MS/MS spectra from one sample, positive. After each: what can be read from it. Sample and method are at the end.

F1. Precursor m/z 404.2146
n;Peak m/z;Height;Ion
1;70.0653;9;C4H8N+
2;72.0812;100;C4H10N+
3;78.0390;10;
4;115.0866;11;C5H11N2O+
5;116.0711;4;
6;159.0766;26;C6H11N2O3+
7;159.9407;5;
8;176.1031;14;C6H14N3O3+
9;211.1082;16;C10H15N2O3+
10;223.9202;4;
11;258.1451;16;C11H20N3O4+
12;272.1168;4;
13;275.1725;7;C11H23N4O4+
14;312.1395;6;
15;312.1701;10;
Interpretation: [M+H]+ of C16H29N5O7; a weak lead is CC(C)C(NC(=O)C(N)CCC(=O)O)C(=O)NC(CCCNC(N)=O)C(=O)O or something close to it. Observed at 0.5 min.
Ranked candidates for C16H29N5O7 [M+H]+: CC(C)C(NC(=O)C(N)CCC(=O)O)C(=O)NC(CCCNC(N)=O)C(=O)O (52%); none of these (48%)

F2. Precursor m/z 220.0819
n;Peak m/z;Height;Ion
1;82.0652;30;C5H8N+
2;84.0445;46;C4H6NO+
3;86.0966;52;C5H12N+
4;87.0998;75;
5;88.0397;15;C3H6NO2+
6;94.0651;26;C6H8N+
7;95.0605;99;
8;97.0291;12;C5H5O2+
9;100.0758;30;C5H10NO+
10;102.0554;19;C4H8NO2+
11;128.0709;10;C6H10NO2+ loss of C2H4O4
12;130.0500;42;C5H8NO3+ loss of C3H6O3
13;132.0814;13;
14;146.0817;22;C6H12NO3+ loss of C2H2O3
15;156.0664;11;C7H10NO3+ loss of CH2O2 + H2O
16;174.1134;19;
17;176.1183;100;
18;202.0718;11;C8H12NO5+ loss of H2O
Interpretation: C8H14NO6+; most likely C8H13NO6 as [M+H]+. No structure assigned. Observed at 0.3 min.

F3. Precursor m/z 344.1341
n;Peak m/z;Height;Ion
1;69.0338;8;C4H5O+
2;70.0656;8;C4H8N+
3;97.0285;12;C5H5O2+
4;107.0490;10;C7H7O+
5;119.0493;6;C8H7O+
6;123.0438;14;C7H7O2+
7;127.0394;9;C6H7O3+
8;136.0759;31;C8H10NO+
9;147.0441;13;C9H7O2+
10;148.0759;28;C9H10NO+
11;165.0547;38;C9H9O3+
12;182.0813;27;C9H12NO3+
13;194.0812;11;C10H12NO3+
14;214.0862;7;C13H12NO2+
15;260.0920;19;C14H14NO4+ loss of CH8O4
16;280.1182;44;C14H18NO5+ loss of CH2O2 + H2O
17;308.1131;67;C15H18NO6+ loss of 2 H2O
18;326.1239;100;C15H20NO7+ loss of H2O
Interpretation: [M+H]+ of C15H21NO8; probably N-Fructosyl tyrosine, O=C(O)C(Cc1ccc(O)cc1)NCC1(O)OC(CO)C(O)C1O or a near isomer. Class: Carboxylic acids and derivatives. Observed at 0.4 min.
Ranked candidates for C15H21NO8 [M+H]+: N-(1-deoxy-fructopyranos-1-yl)-tyrosine betaine, O=C(O)C(Cc1ccc(O)cc1)NCC1(O)OCC(O)C(O)C1O (18%); N-Fructosyl tyrosine, O=C(O)C(Cc1ccc(O)cc1)NCC1(O)OC(CO)C(O)C1O (17%); O=C(O)C(Cc1ccc(O)cc1)NCC(=O)C(O)C(O)C(O)CO (3%); none of these (62%)

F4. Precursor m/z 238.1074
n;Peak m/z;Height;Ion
1;73.0041;5;
2;78.0322;6;
3;81.0700;5;C6H9+
4;87.9840;4;
5;119.0493;7;C8H7O+
6;121.0402;6;
7;123.0443;10;C7H7O2+
8;123.0809;7;
9;123.1168;8;C9H15+
10;135.8649;5;
11;136.0759;100;C8H10NO+
12;139.0504;6;
13;165.0549;52;C9H9O3+ loss of C3H7NO
14;182.0815;61;C9H12NO3+ loss of C3H4O
15;193.0972;26;
16;196.1767;6;
17;221.0923;26;
Interpretation: [M+H]+ of C12H15NO4; a weak lead is 3-(4-hydroxyphenyl)-2-(propanoylamino)propanoic acid, CCC(=O)NC(Cc1ccc(O)cc1)C(=O)O or something close to it. Observed at 0.4 min.
Ranked candidates for C12H15NO4 [M+H]+: 3-(4-hydroxyphenyl)-2-(propanoylamino)propanoic acid, CCC(=O)NC(Cc1ccc(O)cc1)C(=O)O (36%); none of these (64%)

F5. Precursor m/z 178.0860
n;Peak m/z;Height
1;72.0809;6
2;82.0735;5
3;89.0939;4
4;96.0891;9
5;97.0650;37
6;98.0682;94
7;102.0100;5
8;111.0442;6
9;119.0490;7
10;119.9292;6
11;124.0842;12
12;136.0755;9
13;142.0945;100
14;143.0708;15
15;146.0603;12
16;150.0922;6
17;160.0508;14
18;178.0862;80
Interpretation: Best ion formula, uncertain: C10H12NO2+. Possibly formed in the source. Much of the strong signal is not assigned to this ion. Observed at 0.5 min.

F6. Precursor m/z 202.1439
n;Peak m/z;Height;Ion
1;69.0702;4;C5H9+
2;70.0655;8;C4H8N+
3;78.0347;4;C5H4N+
4;78.0388;3;
5;84.0445;4;C4H6NO+
6;86.0965;10;C5H12N+
7;88.0395;35;C3H6NO2+
8;88.0758;7;C4H10NO+
9;98.0965;17;C6H12N+
10;99.0442;8;C5H7O2+
11;100.0759;4;
12;116.1072;14;C6H14NO+ loss of C4H6O2
13;138.0549;3;
14;138.1281;5;C9H16N+ loss of CH2O2 + H2O
15;144.1021;41;C7H14NO2+ loss of C3H6O
16;156.1385;100;C9H18NO+ loss of CH2O2
17;184.0974;4;
18;202.1437;13;C10H20NO3+ (precursor)
Interpretation: C10H20NO3+; most likely C10H19NO3 as [M+H]+. No structure assigned. Class: Carboxylic acids and derivatives. This scan alone may not settle the call. Observed at 0.4 min.
Ranked candidates for C10H19NO3 [M+H]+: CC(=O)CCNC(CC(C)C)C(=O)O (in silico) (20%); none of these (80%)

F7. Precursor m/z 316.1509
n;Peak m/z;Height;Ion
1;60.0449;21;C2H6NO+
2;70.0656;26;C4H8N+
3;72.0811;38;C4H10N+
4;78.0406;6;
5;84.0446;12;C4H6NO+
6;84.0809;4;C5H10N+
7;88.0394;6;C3H6NO2+
8;103.9657;4;
9;106.0500;100;C3H8NO3+
10;116.0709;7;C5H10NO2+
11;127.0864;5;C6H11N2O+
12;155.1181;6;C8H15N2O+
13;173.1287;5;C8H17N2O2+
14;183.1130;68;C9H15N2O2+
15;203.1027;8;C8H15N2O4+
16;312.1434;7;
17;312.1743;9;
Interpretation: C13H22N3O6+; most likely C13H21N3O6 as [M+H]+. No structure assigned. Class: Polypeptides. Observed at 0.5 min.
Ranked candidates: Glu-Val-Ser, CC(C)C(NC(=O)C(N)CCC(=O)O)C(=O)NC(CO)C(=O)O as [M+H-H2O]+ (17%); CC(C)C(NC(=O)C1CCC(=O)N1)C(=O)NC(CO)C(=O)O as [M+H]+ (in silico) (5%); none of these (78%)

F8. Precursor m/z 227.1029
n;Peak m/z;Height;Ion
1;70.0656;6;C4H8N+
2;84.0446;5;C4H6NO+
3;84.0811;3;
4;93.0699;3;
5;103.0540;3;
6;107.0492;3;
7;116.0708;11;C5H10NO2+
8;121.0649;9;C8H9O+
9;131.0497;3;
10;137.0598;6;C8H9O2+ loss of C2H6N2O2
11;149.0600;16;C9H9O2+ loss of CH6N2O2
12;155.0705;3;
13;159.0442;6;
14;167.0705;100;C9H11O3+ loss of CH4N2O
15;177.0545;32;
16;195.0768;19;C9H11N2O3+ loss of CH4O
17;209.0808;5;
18;227.1048;13;C10H15N2O4+ (precursor)
Interpretation: [M+H]+ of C10H14N2O4; a weak lead is PyroGlu-Pro, O=C1CCC(C(=O)N2CCCC2C(=O)O)N1 or something close to it. Class: Carboxylic acids and derivatives. Observed at 0.4 min.

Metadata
Sample origin: Homo sapiens
MS platform: Q Exactive
Study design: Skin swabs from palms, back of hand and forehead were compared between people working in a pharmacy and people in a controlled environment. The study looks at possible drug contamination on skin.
Material: skin swab
Study: Pharm vs Control Skin study
Tags: Skin, Metabolomics, Drugs
